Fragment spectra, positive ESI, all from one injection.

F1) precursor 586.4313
93.070:4 109.101:10[C8H13+] 121.065:8[C8H9O+] 137.060:7[C8H9O2+] 147.044:4 149.060:6[C9H9O2+] 165.055:14[C9H9O3+] 183.065:7[C9H11O4+] 193.050:32[C10H9O4+] 194.053:4 195.066:5[C10H11O4+] 211.060:100[C10H11O5+] 212.064:12 213.076:21[C10H13O5+] 267.122:15[C14H19O5+] 269.138:6[C14H21O5+] 285.133:7[C14H21O6+] 447.348:4
Identity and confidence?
Ion formula probably C32H60NO8+. (p = 0.62). Observed at 368 s.

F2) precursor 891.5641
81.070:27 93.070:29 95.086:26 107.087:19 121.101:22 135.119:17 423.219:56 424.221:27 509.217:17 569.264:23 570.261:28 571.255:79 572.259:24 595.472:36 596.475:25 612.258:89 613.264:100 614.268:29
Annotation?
By mass alone: 121.101 C9H13+, 95.086 C7H11+, 93.070 C7H9+, 81.070 C6H9+. Observed at 369 s.

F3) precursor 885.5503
459.218:14 461.233:7 473.234:22 487.249:8 515.246:16 533.259:9 547.246:37 548.236:15 549.255:9 575.266:41[C35H35N4O4+] 593.277:9[C35H37N4O5+] 606.246:9[C35H34N4O6+•] 607.256:36[C35H35N4O6+] 608.261:18[C35H36N4O6+•] 609.270:12[C35H37N4O6+] 825.530:18[C53H69N4O4+ (C2H4O2 lost)] 826.535:11 885.552:100[C55H73N4O6+ (precursor)]
Which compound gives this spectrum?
C55H73N4O6+; most likely C55H72N4O6 as [M+H]+. No structure assigned. Class: Tetrapyrroles and derivatives. This scan alone may not settle the call. (p = 0.74). Observed at 369 s.
Possible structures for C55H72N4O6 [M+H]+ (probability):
  Pheophytin-b, C=Cc1c(C)c2cc3nc(c4c5[nH]c(cc6nc(cc1[nH]2)C(C=O)=C6CC)c(C)c5C(=O)C4C(=O)OC)C(CCC(=O)OCC=C(C)CCCC(C)CCCC(C)CCCC(C)C)C3C 0.22
  C=CC1=C(C)c2cc3[nH]c(c4c5nc(cc6[nH]c(cc1n2)c(C=O)c6CC)C(C)=C5C(=O)C4C(=O)OC)C(CCC(=O)OCC=C(C)CCCC(C)CCCC(C)CCCC(C)C)C3C 0.07
  C=CC1=C(CO)c2cc3[nH]c(cc4nc(c5c6[nH]c(cc1n2)c(C)c6C(O)=C5C(=O)OC)C(CCC(=O)OCC=C(C)CCCC(C)CCCC(C)CCCC(C)C)C4C)c(C)c3C=C 0.03
  CCC1=C(C)c2cc3[nH]c(cc4nc(c5c6[nH]c(cc1n2)c(C)c6C(=O)C=5C(=O)OC)C(CCC(=O)OCC=C(C)CCCC(C)CCCC(C)CCCC(C)C)=C4C)c(C)c3=C(C)O 0.03
  CCC1=C(C)c2cc3[nH]c(cc4nc(c5c6[nH]c(cc1n2)c(C)c6C(O)=C5C(=O)OC)C(CCC(=O)OCC=C(C)CCCC(C)CCCC(C)CCCC(C)C)=C4C)c(C)c3C(C)=O 0.03
  other 0.62

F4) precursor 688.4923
79.054:14[C6H7+] 81.070:59[C6H9+] 83.086:23[C6H11+] 85.102:21 93.070:23[C7H9+] 95.086:64[C7H11+] 97.101:18[C7H13+] 107.087:14 109.101:30[C8H13+] 123.117:16[C9H15+] 169.026:16[C4H10O5P+] 251.091:45[C13H15O5+] 252.094:25 573.489:30 574.503:15 575.503:100 576.507:69 577.508:17
Annotation?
The ion is C37H71NO8P+. Class: Glycerophospholipids. (p = 0.95). Observed at 369 s.

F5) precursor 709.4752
79.054:16[C6H7+] 81.070:40[C6H9+] 93.070:22[C7H9+] 95.086:41[C7H11+] 107.086:16[C8H11+] 109.101:22[C8H13+] 119.086:10[C9H11+] 121.101:16[C9H13+] 123.118:11 133.101:10[C10H13+] 134.982:91[CH5NaO4P+] 135.119:13 308.148:21 575.504:15[C37H67O4+] 597.486:100 598.490:54 599.501:29[C37H68NaO4+] 709.477:20[C38H71NaO8P+ (precursor)]
What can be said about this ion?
The ion is C38H71NaO8P+. Class: Glycerophospholipids. This scan alone may not settle the call. (p = 0.92). Observed at 370 s.

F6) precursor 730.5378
79.055:9[C6H7+] 81.070:43[C6H9+] 83.086:16[C6H11+] 85.101:11[C6H13+] 93.070:13[C7H9+] 95.086:44[C7H11+] 97.101:10[C7H13+] 109.101:21[C8H13+] 123.117:12[C9H15+] 134.982:38 169.026:29[C4H10O5P+] 313.273:10[C19H37O3+] 373.103:9 575.503:100[C37H67O4+] 576.507:62 577.511:13 602.521:10 621.484:18[C34H70O7P+]
Identity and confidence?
The ion is C40H77NO8P+. Class: Glycerophospholipids. This scan alone may not settle the call. (p = 0.92). Observed at 371 s.

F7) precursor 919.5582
508.219:6 511.236:13 539.224:10 567.236:8 571.256:22[C32H35N4O6+] 572.268:7 581.240:100[C33H33N4O6+] 582.242:46 583.257:7 599.250:52[C33H35N4O7+] 600.254:22 625.236:6 641.265:13 859.537:37[C53H71N4O6+ (C2H4O2 lost)] 860.539:33 861.562:8 877.548:18[C53H73N4O7+ (C2H2O lost)] 878.550:14
What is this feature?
C55H75N4O8+; most likely C55H74N4O8 as [M+H]+. No structure assigned. This scan alone may not settle the call. (p = 0.70). Observed at 371 s.

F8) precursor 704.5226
79.054:7[C6H7+] 81.070:40[C6H9+] 83.086:15[C6H11+] 85.101:12[C6H13+] 93.070:9[C7H9+] 95.086:44[C7H11+] 97.101:10[C7H13+] 107.086:7[C8H11+] 109.101:23[C8H13+] 121.101:7[C9H13+] 123.117:11[C9H15+] 169.026:15[C4H10O5P+] 239.237:6[C16H31O+] 447.347:5 574.491:7 575.503:100[C37H67O4+] 576.507:49 577.510:7
What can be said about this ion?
C38H75NO8P+; most likely C38H71O8P as [M+NH4]+. No structure assigned. Class: Glycerophospholipids. (p = 0.97). Observed at 371 s.
Possible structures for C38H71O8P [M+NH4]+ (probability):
  CCCCCC=CCC=CCCCCCCCC(=O)OC(COC(=O)CCCCCCCCCCCCCCC)COP(=O)(O)OC 0.30
  CCCCCC=CCC=CCCCCCCCC(=O)OCC(COP(=O)(O)OC)OC(=O)CCCCCCCCCCCCCCC (in silico) 0.04
  other 0.66

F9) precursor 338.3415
81.070:33[C6H9+] 83.086:57[C6H11+] 95.086:39[C7H11+] 97.065:16[C6H9O+] 97.101:53[C7H13+] 100.076:18[C5H10NO+] 107.086:16[C8H11+] 109.101:28[C8H13+] 111.080:16[C7H11O+] 111.117:28[C8H15+] 114.091:21[C6H12NO+] 121.101:25[C9H13+] 135.117:32[C10H15+] 149.133:23[C11H17+] 163.148:14[C12H19+] 303.304:35[C22H39+ (H2O + NH3 lost)] 321.315:44[C22H41O+ (NH3 lost)] 338.341:100[C22H44NO+ (precursor)]
What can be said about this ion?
C22H44NO+; most likely C22H43NO as [M+H]+. No structure assigned. Class: Fatty Acyls. (p = 0.97). Observed at 371 s.

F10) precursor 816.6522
81.070:19[C6H9+] 83.086:11[C6H11+] 89.060:29 95.086:21[C7H11+] 119.086:12[C9H11+] 133.086:15 262.253:68[C18H32N+] 263.261:11 280.263:54[C18H34NO+] 298.273:21[C18H36NO2+] 335.258:14[C21H35O3+] 618.583:21[C40H76NO3+] 619.585:12 636.593:100[C40H78NO4+] 637.597:54 638.599:10 654.603:29[C40H80NO5+] 655.606:12
What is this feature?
Tentatively the lipid HexCer 40:1;O4 (C46H89NO10, [M+H]+). (p = 0.65). Observed at 373 s.

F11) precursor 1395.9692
79.054:23[C6H7+] 81.070:60[C6H9+] 83.086:16[C6H11+] 91.054:16[C7H7+] 93.070:27[C7H9+] 95.086:60[C7H11+] 107.086:16[C8H11+] 109.101:29[C8H13+] 121.101:16[C9H13+] 134.982:62[CH5NaO4P+] 573.489:24 575.504:71 576.507:24 597.487:100 598.491:45 599.499:22 709.478:44 710.482:21
Best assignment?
The ion is C76H142NaO16P2+. Class: Glycerophospholipids. Another ion of the same compound would help confirm this. (p = 0.97). Observed at 373 s.

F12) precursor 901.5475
499.212:13 517.223:19 518.228:11[C29H32N3O6+] 529.223:18 545.218:69[C33H29N4O4+] 546.221:29 561.211:7 562.216:7 563.221:7 573.214:18[C34H29N4O5+] 574.218:7 589.246:8[C35H33N4O5+] 605.240:100[C35H33N4O6+] 606.243:47 621.235:22[C35H33N4O7+] 622.238:20 623.248:25[C35H35N4O7+] 624.253:10
Annotation?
C55H73N4O7+; most likely C55H72N4O7 as [M+H]+. No structure assigned. Class: Tetrapyrroles and derivatives. (p = 0.79). Observed at 374 s.
Possible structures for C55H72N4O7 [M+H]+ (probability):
  C=Cc1c(C)c2cc3nc(c4c5[nH]c(cc6nc(cc1[nH]2)C(C=O)=C6CC)c(C)c5C(=O)C4(O)C(=O)OC)C(CCC(=O)OCC=C(C)CCCC(C)CCCC(C)CCCC(C)C)C3C 0.30
  other 0.70

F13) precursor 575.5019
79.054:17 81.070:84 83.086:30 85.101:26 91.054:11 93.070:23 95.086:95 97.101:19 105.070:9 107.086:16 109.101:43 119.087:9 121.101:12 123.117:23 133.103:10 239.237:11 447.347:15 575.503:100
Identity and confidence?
Ranked ion formulas (unconfirmed): C37H67O4+ (score 0.45, explains 93%). By mass alone: 123.117 C9H15+, 121.101 C9H13+, 109.101 C8H13+, 107.086 C8H11+, 105.070 C8H9+, 97.101 C7H13+, 95.086 C7H11+, 93.070 C7H9+, 91.054 C7H7+, 85.101 C6H13+, 83.086 C6H11+, 81.070 C6H9+, 79.054 C6H7+. Observed at 375 s.

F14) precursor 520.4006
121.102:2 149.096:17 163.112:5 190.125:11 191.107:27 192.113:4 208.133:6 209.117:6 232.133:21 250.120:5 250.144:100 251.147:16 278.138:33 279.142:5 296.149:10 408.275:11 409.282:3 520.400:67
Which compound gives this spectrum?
Ranked ion formulas (unconfirmed): C31H54NO5+ (score 0.63, explains 73%). Assuming C31H54NO5+: peaks explained: 408.275 C23H38NO5+, 296.149 C15H22NO5+, 278.138 C15H20NO4+, 250.144 C14H20NO3+, 232.133 C14H18NO2+, 209.117 C12H17O3+, 208.133 C12H18NO2+, 191.107 C12H15O2+, 163.112 C11H15O+, 149.096 C10H13O+. Observed at 375 s.

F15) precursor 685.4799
79.054:17[C6H7+] 81.070:58[C6H9+] 83.086:22[C6H11+] 85.101:20[C6H13+] 93.070:27[C7H9+] 95.086:68[C7H11+] 107.086:19[C8H11+] 109.101:36[C8H13+] 121.101:23[C9H13+] 135.119:17 169.026:30[C4H10O5P+] 261.222:22[C18H29O+] 309.133:28 313.273:33[C19H37O3+] 317.247:31[C21H33O2+] 573.488:92[C37H65O4+] 574.492:41 575.503:100[C37H67O4+]
Identity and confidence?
[M+H]+ of C38H69O8P; a weak lead is CCC=CCC=CCC=CCCCCCCCC(=O)OC(COC(=O)CCCCCCCCCCCCCCC)COP(=O)(O)OC or something close to it. (p = 0.52). Observed at 375 s.
Possible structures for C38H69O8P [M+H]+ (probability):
  CCC=CCC=CCC=CCCCCCCCC(=O)OC(COC(=O)CCCCCCCCCCCCCCC)COP(=O)(O)OC 0.52
  CCC=CCC=CCC=CCCCCCCCC(=O)OCC(COP(=O)(O)OC)OC(=O)CCCCCCCCCCCCCCC (in silico) 0.03
  other 0.45

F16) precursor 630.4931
75.045:14[C3H7O2+] 81.071:13[C6H9+] 93.071:15[C7H9+] 95.087:16[C7H11+] 105.071:14 109.102:13 121.102:14 123.082:13 149.062:14 151.076:32[C9H11O2+] 169.050:41[C8H9O4+] 195.065:32[C10H11O4+] 197.081:24[C10H13O4+] 223.060:21[C11H11O5+] 239.059:16 241.071:100[C11H13O6+] 242.074:17 259.085:16
Identity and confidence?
Ion formula probably C35H68NO8+. Another ion of the same compound would help confirm this. (p = 0.71). Observed at 375 s.

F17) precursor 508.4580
83.086:5[C6H11+] 85.101:15[C6H13+] 89.060:100 90.064:4 97.101:7[C7H13+] 107.071:3 111.118:4 117.092:2 133.086:60 134.091:4 151.098:4 177.112:14 195.125:5 239.149:25[C10H23O6+] 341.348:4 447.355:6 491.430:20[C28H59O6+ (NH3 lost)] 492.435:8
Identity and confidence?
[M+NH4]+ of C28H58O6; a weak lead is 2-[2-[2-[2-(2-octadecoxyethoxy)ethoxy]ethoxy]ethoxy]ethanol, CCCCCCCCCCCCCCCCCCOCCOCCOCCOCCOCCO or something close to it. Class: Organooxygen compounds. (p = 0.60). Observed at 376 s.
Possible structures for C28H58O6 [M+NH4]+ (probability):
  2-[2-[2-[2-(2-octadecoxyethoxy)ethoxy]ethoxy]ethoxy]ethanol, CCCCCCCCCCCCCCCCCCOCCOCCOCCOCCOCCO 0.60
  other 0.40

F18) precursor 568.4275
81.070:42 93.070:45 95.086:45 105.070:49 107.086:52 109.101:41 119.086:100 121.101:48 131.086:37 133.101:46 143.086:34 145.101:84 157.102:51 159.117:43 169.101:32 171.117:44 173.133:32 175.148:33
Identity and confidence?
Ranked ion formulas (unconfirmed): C36H59NO2P+ (score 0.15, explains 100%). By mass alone: 173.133 C13H17+, 171.117 C13H15+, 169.101 C13H13+, 159.117 C12H15+, 157.102 C12H13+, 145.101 C11H13+, 143.086 C11H11+, 133.101 C10H13+, 131.086 C10H11+, 121.101 C9H13+, 119.086 C9H11+, 109.101 C8H13+, 107.086 C8H11+, 105.070 C8H9+, 95.086 C7H11+, 93.070 C7H9+, 81.070 C6H9+. Observed at 376 s.

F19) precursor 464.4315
83.086:6[C6H11+] 85.101:19[C6H13+] 89.060:100 90.064:6 97.102:4 107.070:7[C4H11O3+] 133.086:42 151.097:7[C6H15O4+] 177.115:10 195.123:36[C8H19O5+] 196.129:4 337.278:5 424.451:38 425.452:8 447.351:4 447.404:29[C26H55O5+ (NH3 lost)] 448.356:2 448.417:11
Identity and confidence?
[M+NH4]+ of C26H54O5; a weak lead is 2-[2-[2-(2-octadecoxyethoxy)ethoxy]ethoxy]ethanol, CCCCCCCCCCCCCCCCCCOCCOCCOCCOCCO or something close to it. Class: Organooxygen compounds. (p = 0.67). Observed at 376 s.
Possible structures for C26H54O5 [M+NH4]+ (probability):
  2-[2-[2-(2-octadecoxyethoxy)ethoxy]ethoxy]ethanol, CCCCCCCCCCCCCCCCCCOCCOCCOCCOCCO 0.67
  other 0.33

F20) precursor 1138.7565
83.049:13[C5H7O+] 107.049:30[C7H7O+] 149.060:20[C9H9O2+] 163.112:62[C11H15O+] 205.122:15[C13H17O2+] 219.175:100[C15H23O+] 220.178:15 415.176:12[C23H27O7+] 563.228:64 564.231:22 619.290:29 620.293:11 675.353:27[C40H51O9+] 676.357:12 729.292:19[C41H45O12+] 730.295:10 731.416:26[C44H59O9+] 732.419:13
Annotation?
Ion formula probably C69H104NO12+. (p = 0.55). Observed at 377 s.
Possible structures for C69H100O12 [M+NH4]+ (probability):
  CC(C)(C)c1cc(CCC(=O)OC(OC(=O)CCc2cc(C(C)(C)C)c(O)c(C(C)(C)C)c2)(OC(=O)CCc2cc(C(C)(C)C)c(O)c(C(C)(C)C)c2)OC(=O)CCc2cc(C(C)(C)C)c(O)c(C(C)(C)C)c2)cc(C(C)(C)C)c1O 0.11
  CC(C)(C)c1cc(CCC(=O)OCC(COC(=O)CCc2cc(C(C)(C)C)c(O)c(C(C)(C)C)c2)(COC(=O)CCc2cc(C(C)(C)C)c(O)c(C(C)(C)C)c2)COC(=O)CCc2cc(C(C)(C)C)c(O)c(C(C)(C)C)c2)ccc1O 0.09
  other 0.80

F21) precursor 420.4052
83.086:3 85.101:15[C6H13+] 89.060:100 90.064:6 97.102:2 107.071:9 111.118:2 133.086:33 134.091:2 151.097:71[C6H15O4+] 152.102:6 251.081:11 321.160:15 322.167:5 350.201:3 403.332:2 403.378:14[C24H51O4+ (NH3 lost)] 404.388:5
What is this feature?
[M+NH4]+ of C24H50O4; a weak lead is 2-[2-(2-octadecoxyethoxy)ethoxy]ethanol, CCCCCCCCCCCCCCCCCCOCCOCCOCCO or something close to it. Class: Organooxygen compounds. (p = 0.64). Observed at 378 s.
Possible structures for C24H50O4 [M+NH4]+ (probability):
  2-[2-(2-octadecoxyethoxy)ethoxy]ethanol, CCCCCCCCCCCCCCCCCCOCCOCCOCCO 0.64
  CC(C)CCCCCCCCCCCCCCCOCCOCCOCCO (in silico) 0.03
  other 0.33

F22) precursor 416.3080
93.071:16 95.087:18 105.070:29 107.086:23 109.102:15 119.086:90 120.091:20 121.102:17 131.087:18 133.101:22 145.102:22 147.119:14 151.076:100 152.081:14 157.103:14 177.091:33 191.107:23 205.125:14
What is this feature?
By mass alone: 145.102 C11H13+, 133.101 C10H13+, 119.086 C9H11+, 107.086 C8H11+, 105.070 C8H9+. Observed at 378 s.

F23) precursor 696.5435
79.054:4 81.070:8[C6H9+] 93.070:5[C7H9+] 94.065:6[C6H8N+] 95.086:9[C7H11+] 107.086:4[C8H11+] 119.086:12[C9H11+] 121.101:5[C9H13+] 133.101:4[C10H13+] 245.227:4 250.253:6[C17H32N+] 262.253:100[C18H32N+] 263.257:20 280.263:6[C18H34NO+] 516.478:11[C34H62NO2+] 517.481:5 518.493:4[C34H64NO2+] 599.503:4
What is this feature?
Tentatively the lipid HexCer 34:3;O2 (C40H73NO8, [M+H]+). (p = 0.55). Observed at 379 s.

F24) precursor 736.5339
81.071:1[C6H9+] 95.086:1[C7H11+] 134.983:1 185.044:1[C8H9O5+] 320.257:2[C18H35NNaO2+] 482.308:3[C24H45NNaO7+] 483.319:1 574.494:1 736.534:100[C40H75NNaO9+ (precursor)]
What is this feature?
Ion formula probably C40H75NNaO9+. (p = 0.68). Observed at 379 s.

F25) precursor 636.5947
81.070:6[C6H9+] 93.070:5[C7H9+] 94.065:6[C6H8N+] 95.086:6[C7H11+] 105.070:4[C8H9+] 107.086:5[C8H11+] 119.086:4[C9H11+] 121.101:6[C9H13+] 133.101:4 135.117:4 250.253:10[C17H32N+] 262.253:100[C18H32N+] 263.257:22 280.263:11[C18H34NO+] 356.353:4 600.572:7[C40H74NO2+ (2 H2O lost)] 601.575:4 618.581:4[C40H76NO3+ (H2O lost)]
Identity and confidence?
Tentatively the lipid Cer 40:2;O3 (C40H77NO4, [M+H]+). (p = 0.53). Observed at 380 s.

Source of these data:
Organism: Zea mays
Mass spectrometer: Q-Exactive
Preparation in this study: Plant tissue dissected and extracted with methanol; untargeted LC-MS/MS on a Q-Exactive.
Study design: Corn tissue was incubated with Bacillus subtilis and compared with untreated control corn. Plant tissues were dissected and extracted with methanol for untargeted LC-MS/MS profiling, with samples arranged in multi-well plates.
Material: corn plant tissue
Treatment: untreated control
Extract: methanol
Title: Corn-Bacillus Interaction V
Repository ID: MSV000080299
